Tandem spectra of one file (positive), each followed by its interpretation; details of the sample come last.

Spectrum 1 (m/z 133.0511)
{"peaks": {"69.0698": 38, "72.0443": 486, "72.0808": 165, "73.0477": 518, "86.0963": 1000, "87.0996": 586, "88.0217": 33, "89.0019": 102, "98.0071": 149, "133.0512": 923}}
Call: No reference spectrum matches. Formula: undetermined. Fragments with one fitting formula: 72.0808 C4H10N+, 72.0443 C3H6NO+. RT 4.1 min.

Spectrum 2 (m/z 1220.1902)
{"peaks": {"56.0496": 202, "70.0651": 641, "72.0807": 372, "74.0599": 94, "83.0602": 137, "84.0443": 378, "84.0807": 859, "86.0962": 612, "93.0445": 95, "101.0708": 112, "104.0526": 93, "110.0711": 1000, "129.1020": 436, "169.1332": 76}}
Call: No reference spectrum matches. Formula: undetermined. Fragments with one fitting formula: 169.1332 C9H17N2O+, 129.1020 C6H13N2O+, 110.0711 C5H8N3+, 101.0708 C4H9N2O+, 93.0445 C5H5N2+, 86.0962 C5H12N+, 84.0807 C5H10N+, 84.0443 C4H6NO+, 83.0602 C4H7N2+, 74.0599 C3H8NO+, 72.0807 C4H10N+, 70.0651 C4H8N+, 56.0496 C3H6N+. Commonly read as 110.0711 (histidine immonium), 86.0962 (leucine or isoleucine immonium), 84.0807 (lysine or pipecolate immonium), though other structures fit. RT 4.1 min.

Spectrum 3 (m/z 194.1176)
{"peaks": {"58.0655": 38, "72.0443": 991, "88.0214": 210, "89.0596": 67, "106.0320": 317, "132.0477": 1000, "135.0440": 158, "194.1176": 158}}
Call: The ion is C11H16NO2+. This scan alone may not settle the call. Some main peaks are unassigned, so the spectrum may be mixed. RT 4.1 min.

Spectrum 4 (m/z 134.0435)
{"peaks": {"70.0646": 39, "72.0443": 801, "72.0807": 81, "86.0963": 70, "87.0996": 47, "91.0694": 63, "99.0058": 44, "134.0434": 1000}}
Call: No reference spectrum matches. Formula: undetermined. Fragments with one fitting formula: 72.0443 C3H6NO+. RT 4.1 min.

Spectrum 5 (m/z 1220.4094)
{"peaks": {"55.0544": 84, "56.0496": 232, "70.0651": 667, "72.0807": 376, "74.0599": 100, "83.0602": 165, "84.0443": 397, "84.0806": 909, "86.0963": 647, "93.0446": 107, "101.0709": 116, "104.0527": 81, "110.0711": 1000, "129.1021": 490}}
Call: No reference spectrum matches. Formula: undetermined. Fragments with one fitting formula: 129.1021 C6H13N2O+, 110.0711 C5H8N3+, 101.0709 C4H9N2O+, 93.0446 C5H5N2+, 86.0963 C5H12N+, 84.0806 C5H10N+, 84.0443 C4H6NO+, 83.0602 C4H7N2+, 74.0599 C3H8NO+, 72.0807 C4H10N+, 70.0651 C4H8N+, 56.0496 C3H6N+, 55.0544 C4H7+. Commonly read as 110.0711 (histidine immonium), 86.0963 (leucine or isoleucine immonium), 84.0806 (lysine or pipecolate immonium), though other structures fit. RT 4.1 min.

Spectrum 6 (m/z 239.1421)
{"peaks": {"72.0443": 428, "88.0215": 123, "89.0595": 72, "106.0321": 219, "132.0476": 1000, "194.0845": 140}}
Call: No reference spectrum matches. Candidate ion formulas, none certain: C9H23N2O3S+ (60% of fragment height). Neutral losses: C2H7N to 194.0845. Fragments with one fitting formula: 89.0595 C4H9O2+. RT 4.1 min.

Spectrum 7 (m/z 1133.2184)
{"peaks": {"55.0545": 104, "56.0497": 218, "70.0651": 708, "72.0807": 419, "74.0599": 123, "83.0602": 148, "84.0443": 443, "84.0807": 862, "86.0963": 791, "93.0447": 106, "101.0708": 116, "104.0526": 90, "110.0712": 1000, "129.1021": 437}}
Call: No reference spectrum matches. Formula: undetermined. Fragments with one fitting formula: 129.1021 C6H13N2O+, 110.0712 C5H8N3+, 101.0708 C4H9N2O+, 93.0447 C5H5N2+, 86.0963 C5H12N+, 84.0807 C5H10N+, 84.0443 C4H6NO+, 83.0602 C4H7N2+, 74.0599 C3H8NO+, 72.0807 C4H10N+, 70.0651 C4H8N+, 56.0497 C3H6N+, 55.0545 C4H7+. Commonly read as 110.0712 (histidine immonium), 86.0963 (leucine or isoleucine immonium), 84.0807 (lysine or pipecolate immonium), though other structures fit. RT 4.1 min.

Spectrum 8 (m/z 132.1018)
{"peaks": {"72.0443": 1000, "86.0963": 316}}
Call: Tentatively Leucine, CC(C)CC(N)C(=O)O or a related isomer (C6H13NO2, [M+H]+). RT 4.1 min.
Assigned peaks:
- 86.0963 C5H12N+ loss of CH2O2
- 72.0443 C3H6NO+ loss of C3H8O
Ranked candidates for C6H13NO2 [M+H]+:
- Leucine, CC(C)CC(N)C(=O)O 67%
- Isoleucine, CCC(C)C(N)C(=O)O 4%
- not listed 29%

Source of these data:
Source: Mus musculus
Mass spectrometer: Q Exactive
Preparation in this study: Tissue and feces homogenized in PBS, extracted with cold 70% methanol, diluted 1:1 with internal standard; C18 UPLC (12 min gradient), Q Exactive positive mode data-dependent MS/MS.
Material: gallbladder
Genotype: Baat knockout
Extract: 70% methanol
Data set: BAAT knockout mouse metabolome
Accession: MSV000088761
